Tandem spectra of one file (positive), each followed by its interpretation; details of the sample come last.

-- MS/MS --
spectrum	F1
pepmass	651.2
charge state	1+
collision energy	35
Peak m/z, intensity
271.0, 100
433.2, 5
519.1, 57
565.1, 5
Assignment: The ion is C29H31O17+. A better scan would help confirm this. Retention time: 74.8 min.

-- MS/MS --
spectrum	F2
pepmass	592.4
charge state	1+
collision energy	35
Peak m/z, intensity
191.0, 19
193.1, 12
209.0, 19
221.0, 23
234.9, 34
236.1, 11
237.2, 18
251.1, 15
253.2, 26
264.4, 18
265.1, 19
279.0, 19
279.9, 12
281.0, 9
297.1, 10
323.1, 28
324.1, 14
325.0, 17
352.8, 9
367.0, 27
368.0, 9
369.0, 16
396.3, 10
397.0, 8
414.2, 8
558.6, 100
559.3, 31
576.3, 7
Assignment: Ion formula probably C25H54NO14+. The call may need more than this one scan. Retention time: 74.9 min.

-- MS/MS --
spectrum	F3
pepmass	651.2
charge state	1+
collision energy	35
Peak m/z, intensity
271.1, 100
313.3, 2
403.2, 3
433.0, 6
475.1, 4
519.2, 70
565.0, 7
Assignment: The ion is C29H31O17+. A better scan would help confirm this. Retention time: 74.8 min.

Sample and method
Listed for the study as a whole: Petroselinum crispum, blank sample
Mass spectrometer: LTQ-FT (Thermo Fisher Scientific)
This injection: tissue: shoot; treatment: greenhouse grown, 15N labeled; cultivar: Paramount; organism: Petroselinum crispum
Study: LC-MS analysis of parsley
Accession: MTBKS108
